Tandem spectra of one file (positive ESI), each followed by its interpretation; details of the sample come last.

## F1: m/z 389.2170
345.1524;0.36
303.1423;0.05
227.1641;0.06 (C13H23O3+ loss of C6H10O5)
209.1533;0.09 (C13H21O2+ loss of C6H12O6)
191.1435;0.10 (C13H19O+ loss of C6H14O7)
181.0495;0.05 (C9H9O4+)
167.0705;0.05 (C9H11O3+)
149.0963;1.00 (C10H13O+)
133.1010;0.05 (C10H13+)
121.1015;0.06 (C9H13+)
99.0445;0.07 (C5H7O2+)
93.0704;0.06 (C7H9+)
91.0548;0.07 (C7H7+)
85.0290;0.04 (C4H5O2+)
69.0342;0.04 (C4H5O+)
Assignment: C19H33O8+; most likely C19H32O8 as [M+H]+. No structure assigned. Estimated probability 0.81. CE 27.5.

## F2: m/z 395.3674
395.3672;1.00 (C29H47+ precursor)
173.1329;0.14 (C13H17+)
159.1170;0.41 (C12H15+)
157.1015;0.13 (C12H13+)
147.1170;0.31 (C11H15+)
145.1013;0.65 (C11H13+)
135.1169;0.09 (C10H15+)
133.1013;0.34 (C10H13+)
131.0858;0.24 (C10H11+)
121.1011;0.13 (C9H13+)
119.0856;0.17 (C9H11+)
117.0705;0.17 (C9H9+)
109.1018;0.29 (C8H13+)
107.0859;0.24 (C8H11+)
105.0704;0.43 (C8H9+)
97.1017;0.16 (C7H13+)
95.0861;0.46 (C7H11+)
93.0704;0.21 (C7H9+)
91.0549;0.25 (C7H7+)
85.1016;0.12 (C6H13+)
83.0863;0.17 (C6H11+)
81.0706;0.63 (C6H9+)
79.0548;0.15 (C6H7+)
71.0864;0.18 (C5H11+)
69.0707;0.28 (C5H9+)
67.0551;0.27 (C5H7+)
57.0708;0.20 (C4H9+)
55.0552;0.15 (C4H7+)
Assignment: C29H47+; most likely C29H50O2 as [M+H-2H2O]+. No structure assigned. Likely class: Steroids and steroid derivatives. Estimated probability 0.86. CE 27.5.

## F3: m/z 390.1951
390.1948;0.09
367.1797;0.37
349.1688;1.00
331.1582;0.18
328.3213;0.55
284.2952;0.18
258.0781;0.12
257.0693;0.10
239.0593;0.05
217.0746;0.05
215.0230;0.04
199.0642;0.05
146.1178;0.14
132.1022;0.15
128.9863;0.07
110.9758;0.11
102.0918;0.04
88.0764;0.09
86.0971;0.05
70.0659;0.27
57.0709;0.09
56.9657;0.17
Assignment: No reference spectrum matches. No formula scored well. Fragments with one fitting formula: 146.1178 C7H16NO2+, 132.1022 C6H14NO2+, 86.0971 C5H12N+. CE 27.5.

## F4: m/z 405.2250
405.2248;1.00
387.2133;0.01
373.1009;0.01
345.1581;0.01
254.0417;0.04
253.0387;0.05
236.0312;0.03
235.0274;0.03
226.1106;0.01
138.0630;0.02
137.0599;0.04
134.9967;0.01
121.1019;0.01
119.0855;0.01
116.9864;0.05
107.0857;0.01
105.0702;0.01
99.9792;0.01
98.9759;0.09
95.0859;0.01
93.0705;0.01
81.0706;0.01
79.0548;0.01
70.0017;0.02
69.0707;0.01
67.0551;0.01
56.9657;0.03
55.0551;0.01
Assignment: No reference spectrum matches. No formula scored well. Fragments with one fitting formula: 137.0599 C8H9O2+, 119.0855 C9H11+, 107.0857 C8H11+, 105.0702 C8H9+, 95.0859 C7H11+, 93.0705 C7H9+, 79.0548 C6H7+. CE 27.5.

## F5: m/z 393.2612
393.2613;1.00 (C21H38NaO5+ precursor)
375.2484;0.01
309.2000;0.01
308.1993;0.01
145.1014;0.01 (C11H13+)
133.1010;0.01 (C10H13+)
123.1169;0.01 (C9H15+)
121.1019;0.01 (C9H13+)
119.0858;0.01 (C9H11+)
107.0859;0.01 (C8H11+)
105.0705;0.01 (C8H9+)
95.0860;0.01 (C7H11+)
95.0497;0.01 (C6H7O+)
93.0706;0.01 (C7H9+)
81.0704;0.01 (C6H9+)
79.0548;0.01 (C6H7+)
69.0706;0.01 (C5H9+)
67.0552;0.01 (C5H7+)
58.0740;0.01
57.0708;0.03 (C4H9+)
Assignment: Best ion formula, uncertain: C21H38NaO5+. Estimated probability 0.68. CE 27.5.

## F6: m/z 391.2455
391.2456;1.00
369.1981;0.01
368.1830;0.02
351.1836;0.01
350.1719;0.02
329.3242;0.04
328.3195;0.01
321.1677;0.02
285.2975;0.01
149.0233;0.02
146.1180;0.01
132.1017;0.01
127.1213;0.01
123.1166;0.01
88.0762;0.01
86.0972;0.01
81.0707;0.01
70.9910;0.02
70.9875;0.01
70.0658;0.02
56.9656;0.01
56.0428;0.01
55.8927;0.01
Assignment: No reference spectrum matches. No formula scored well. Fragments with one fitting formula: 149.0233 C8H5O3+, 146.1180 C7H16NO2+, 132.1017 C6H14NO2+, 123.1166 C9H15+, 88.0762 C4H10NO+. Possible markers: 149.0233 (phthalate). CE 27.5.

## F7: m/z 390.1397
142.0865;0.48 (C7H12NO2+)
127.0394;0.04 (C6H7O3+)
124.0760;1.00 (C7H10NO+)
96.0814;0.10 (C6H10N+)
86.0971;0.04 (C5H12N+)
85.0291;0.07 (C4H5O2+)
84.0451;0.05 (C4H6NO+)
81.0707;0.09 (C6H9+)
79.0550;0.07 (C6H7+)
69.0343;0.04 (C4H5O+)
Assignment: C16H24NO10+; most likely C16H23NO10 as [M+H]+. No structure assigned. Estimated probability 0.74. CE 27.5.

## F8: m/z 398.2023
295.1019;0.04
259.0817;0.07
241.0707;0.06
223.0600;0.05
213.1127;0.05 (C11H17O4+ loss of C5H15NO6)
195.1026;0.05 (C11H15O3+)
163.0605;0.34 (C6H11O5+)
150.0761;0.04 (C5H12NO4+)
145.0497;0.46 (C6H9O4+)
133.0496;0.14 (C5H9O4+)
127.0393;0.28 (C6H7O3+)
115.0393;0.51 (C5H7O3+)
111.0809;0.07 (C7H11O+)
109.0287;0.10 (C6H5O2+)
105.0703;0.05 (C8H9+)
99.0448;0.05 (C5H7O2+)
97.0290;0.62 (C5H5O2+)
93.0704;0.05 (C7H9+)
91.0397;0.05 (C3H7O3+)
85.0291;1.00 (C4H5O2+)
81.0706;0.06 (C6H9+)
81.0343;0.07 (C5H5O+)
73.0292;0.81 (C3H5O2+)
70.0660;0.04
69.0707;0.36 (C5H9+)
69.0343;0.40 (C4H5O+)
61.0293;0.16 (C2H5O2+)
57.0344;0.39 (C3H5O+)
Assignment: [M+NH4]+ of C16H28O10; a weak lead is C=C(C)CCOC1OC(COC2OCC(O)C(O)C2O)C(O)C(O)C1O or something close to it. Likely class: Fatty Acyls. Estimated probability 0.52. CE 27.5.

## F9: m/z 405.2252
405.2248;1.00 (C21H34NaO6+ precursor)
367.1779;0.01
171.1172;0.01 (C13H15+)
167.0704;0.01 (C9H11O3+)
147.1176;0.01 (C11H15+)
145.1013;0.01 (C11H13+)
135.1172;0.01 (C10H15+)
133.1014;0.01 (C10H13+)
131.0855;0.01 (C10H11+)
123.0810;0.01 (C8H11O+)
121.1014;0.02 (C9H13+)
119.0859;0.01 (C9H11+)
117.0704;0.01 (C9H9+)
109.1017;0.02 (C8H13+)
107.0860;0.02 (C8H11+)
105.0703;0.02 (C8H9+)
97.1015;0.01 (C7H13+)
95.0864;0.03 (C7H11+)
93.0703;0.03 (C7H9+)
91.0548;0.02 (C7H7+)
83.0862;0.01 (C6H11+)
81.0705;0.03 (C6H9+)
81.0340;0.01 (C5H5O+)
79.0549;0.02 (C6H7+)
69.0708;0.03 (C5H9+)
67.0551;0.03 (C5H7+)
56.9655;0.02
55.0550;0.01 (C4H7+)
Assignment: Best ion formula, uncertain: C21H34NaO6+. Estimated probability 0.63. CE 27.5.

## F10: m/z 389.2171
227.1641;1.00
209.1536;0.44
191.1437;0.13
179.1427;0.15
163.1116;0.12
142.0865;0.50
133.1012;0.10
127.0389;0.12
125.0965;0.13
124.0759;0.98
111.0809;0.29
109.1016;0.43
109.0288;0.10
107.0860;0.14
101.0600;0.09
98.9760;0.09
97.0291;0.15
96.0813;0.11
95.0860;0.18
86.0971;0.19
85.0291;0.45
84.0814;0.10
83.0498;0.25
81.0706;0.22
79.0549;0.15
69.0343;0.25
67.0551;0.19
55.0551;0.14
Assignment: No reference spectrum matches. No formula scored well. Losses from the precursor: C6H10O5 to 227.1641, C6H12O6 to 209.1536. Fragments with one fitting formula: 163.1116 C11H15O+, 142.0865 C7H12NO2+, 133.1012 C10H13+, 127.0389 C6H7O3+, 125.0965 C8H13O+, 124.0759 C7H10NO+, 111.0809 C7H11O+, 109.1016 C8H13+, 109.0288 C6H5O2+, 107.0860 C8H11+, 101.0600 C5H9O2+, 97.0291 C5H5O2+, 96.0813 C6H10N+, 95.0860 C7H11+, 86.0971 C5H12N+, 84.0814 C5H10N+. Possible markers: 86.0971 (leucine or isoleucine immonium). CE 27.5.

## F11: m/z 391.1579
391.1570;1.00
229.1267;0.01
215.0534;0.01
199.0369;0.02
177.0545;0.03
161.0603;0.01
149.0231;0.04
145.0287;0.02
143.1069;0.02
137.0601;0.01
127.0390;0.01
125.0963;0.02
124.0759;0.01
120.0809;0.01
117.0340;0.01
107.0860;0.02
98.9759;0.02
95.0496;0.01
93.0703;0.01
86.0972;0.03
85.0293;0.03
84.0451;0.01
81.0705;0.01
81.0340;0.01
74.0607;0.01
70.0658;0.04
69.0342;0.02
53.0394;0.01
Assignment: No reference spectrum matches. No formula scored well. Fragments with one fitting formula: 143.1069 C8H15O2+, 137.0601 C8H9O2+, 127.0390 C6H7O3+, 125.0963 C8H13O+, 124.0759 C7H10NO+, 120.0809 C8H10N+, 107.0860 C8H11+, 95.0496 C6H7O+, 93.0703 C7H9+, 81.0705 C6H9+, 81.0340 C5H5O+, 74.0607 C3H8NO+. Possible markers: 120.0809 (phenylalanine immonium). CE 27.5.

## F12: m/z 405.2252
405.2248;1.00 (C21H34NaO6+ precursor)
367.1779;0.01
171.1172;0.01 (C13H15+)
167.0704;0.01 (C9H11O3+)
147.1176;0.01 (C11H15+)
145.1013;0.01 (C11H13+)
135.1172;0.01 (C10H15+)
133.1014;0.01 (C10H13+)
131.0855;0.01 (C10H11+)
123.0810;0.01 (C8H11O+)
121.1014;0.02 (C9H13+)
119.0859;0.01 (C9H11+)
117.0704;0.01 (C9H9+)
109.1017;0.02 (C8H13+)
107.0860;0.02 (C8H11+)
105.0703;0.02 (C8H9+)
97.1015;0.01 (C7H13+)
95.0864;0.03 (C7H11+)
93.0703;0.03 (C7H9+)
91.0548;0.02 (C7H7+)
83.0862;0.01 (C6H11+)
81.0705;0.03 (C6H9+)
81.0340;0.01 (C5H5O+)
79.0549;0.02 (C6H7+)
69.0708;0.03 (C5H9+)
67.0551;0.03 (C5H7+)
56.9655;0.02
55.0550;0.01 (C4H7+)
Assignment: Best ion formula, uncertain: C21H34NaO6+. Estimated probability 0.63. CE 27.5.

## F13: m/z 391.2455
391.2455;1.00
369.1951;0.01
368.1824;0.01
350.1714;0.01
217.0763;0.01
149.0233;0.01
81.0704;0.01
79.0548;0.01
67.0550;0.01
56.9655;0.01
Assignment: C21H36NaO5+; most likely C21H36O5 as [M+Na]+. No structure assigned. CE 27.5.

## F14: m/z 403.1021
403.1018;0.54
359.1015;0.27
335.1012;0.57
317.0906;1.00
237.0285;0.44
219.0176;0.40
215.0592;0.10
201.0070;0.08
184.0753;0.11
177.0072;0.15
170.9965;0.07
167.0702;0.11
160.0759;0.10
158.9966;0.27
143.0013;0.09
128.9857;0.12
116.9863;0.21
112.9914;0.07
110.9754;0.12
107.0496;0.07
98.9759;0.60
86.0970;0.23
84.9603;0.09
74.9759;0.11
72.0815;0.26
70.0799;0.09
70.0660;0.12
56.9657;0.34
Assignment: Likely calcium adduct ion: CaC14H23N2O9+. Estimated probability 0.55. CE 27.5.

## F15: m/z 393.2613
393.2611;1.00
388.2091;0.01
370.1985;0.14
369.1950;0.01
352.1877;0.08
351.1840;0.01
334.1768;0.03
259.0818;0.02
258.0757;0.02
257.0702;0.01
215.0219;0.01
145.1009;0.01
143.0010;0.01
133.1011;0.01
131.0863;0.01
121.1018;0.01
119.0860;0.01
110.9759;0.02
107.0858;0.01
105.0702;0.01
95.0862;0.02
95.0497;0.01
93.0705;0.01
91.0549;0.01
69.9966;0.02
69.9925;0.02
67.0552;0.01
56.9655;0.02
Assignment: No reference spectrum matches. No formula scored well. Fragments with one fitting formula: 133.1011 C10H13+, 131.0863 C10H11+, 121.1018 C9H13+, 119.0860 C9H11+, 107.0858 C8H11+, 105.0702 C8H9+, 95.0497 C6H7O+, 93.0705 C7H9+, 91.0549 C7H7+. CE 27.5.

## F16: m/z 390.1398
142.0864;0.48 (C7H12NO2+)
124.0760;1.00 (C7H10NO+)
96.0813;0.11 (C6H10N+)
85.0291;0.05 (C4H5O2+)
81.0706;0.09 (C6H9+)
81.0581;0.04
79.0550;0.08 (C6H7+)
Assignment: C16H24NO10+; most likely C16H23NO10 as [M+H]+. No structure assigned. Estimated probability 0.74. CE 27.5.

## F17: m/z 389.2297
389.2298;1.00 (C21H34NaO5+ precursor)
348.1582;0.01
330.1472;0.01
133.1013;0.01 (C10H13+)
131.0859;0.01 (C10H11+)
121.1015;0.01 (C9H13+)
119.0859;0.01 (C9H11+)
105.0700;0.01 (C8H9+)
95.0860;0.01 (C7H11+)
93.0704;0.01 (C7H9+)
91.0548;0.01 (C7H7+)
81.0705;0.01 (C6H9+)
79.0549;0.01 (C6H7+)
69.0706;0.01 (C5H9+)
67.0549;0.01 (C5H7+)
56.9655;0.01
Assignment: C21H34NaO5+; most likely C21H34O5 as [M+Na]+. No structure assigned. Estimated probability 0.92. CE 27.5.
Chance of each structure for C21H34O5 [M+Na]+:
- CC12CCC(O)CC1CCC1C2C(O)CC2(C)C1CCC2(O)C(=O)CO 0.33
- CCCCCC(O)C=CC1C(O)CC2OC(=CCCCC(=O)OC)CC21 0.05
- CCC=CCC=CCC1C(O)CC(O)C1C=CC(O)CCCC(=O)OC 0.04
- something else 0.58

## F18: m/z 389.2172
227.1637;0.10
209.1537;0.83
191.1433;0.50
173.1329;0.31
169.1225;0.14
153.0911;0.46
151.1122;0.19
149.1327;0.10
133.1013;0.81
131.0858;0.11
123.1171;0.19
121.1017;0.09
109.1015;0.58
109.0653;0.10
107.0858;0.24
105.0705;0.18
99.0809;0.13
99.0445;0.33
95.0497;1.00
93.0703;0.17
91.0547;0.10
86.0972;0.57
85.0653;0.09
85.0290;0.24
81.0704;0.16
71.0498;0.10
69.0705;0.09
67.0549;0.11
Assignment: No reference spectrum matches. No formula scored well. Losses from the precursor: C6H12O6 to 209.1537. Fragments with one fitting formula: 173.1329 C13H17+, 169.1225 C10H17O2+, 151.1122 C10H15O+, 149.1327 C11H17+, 133.1013 C10H13+, 131.0858 C10H11+, 123.1171 C9H15+, 121.1017 C9H13+, 109.1015 C8H13+, 109.0653 C7H9O+, 107.0858 C8H11+, 105.0705 C8H9+, 99.0809 C6H11O+, 99.0445 C5H7O2+, 95.0497 C6H7O+, 93.0703 C7H9+, 91.0547 C7H7+, 85.0653 C5H9O+, 85.0290 C4H5O2+, 81.0704 C6H9+. CE 27.5.

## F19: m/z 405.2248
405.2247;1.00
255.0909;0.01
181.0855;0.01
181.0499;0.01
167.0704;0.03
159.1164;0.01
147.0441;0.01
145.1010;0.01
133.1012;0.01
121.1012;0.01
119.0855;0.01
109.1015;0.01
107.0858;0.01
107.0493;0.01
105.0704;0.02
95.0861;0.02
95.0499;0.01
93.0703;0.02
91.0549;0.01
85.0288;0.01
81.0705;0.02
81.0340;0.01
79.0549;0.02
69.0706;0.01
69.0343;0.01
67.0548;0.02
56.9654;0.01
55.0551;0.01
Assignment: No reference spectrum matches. No formula scored well. Fragments with one fitting formula: 145.1010 C11H13+, 133.1012 C10H13+, 121.1012 C9H13+, 119.0855 C9H11+, 109.1015 C8H13+, 107.0858 C8H11+, 107.0493 C7H7O+, 105.0704 C8H9+, 95.0861 C7H11+, 93.0703 C7H9+, 91.0549 C7H7+, 85.0288 C4H5O2+, 81.0340 C5H5O+, 79.0549 C6H7+, 67.0548 C5H7+. Possible markers: 91.0549 (benzyl or tropylium). CE 27.5.

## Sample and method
Species named by the depositors: Phyllostachys edulis
Instrument: Q Exactive
Study: Reference metabolome of Phyllostachys edulis, several tissues, redundant spectra removed
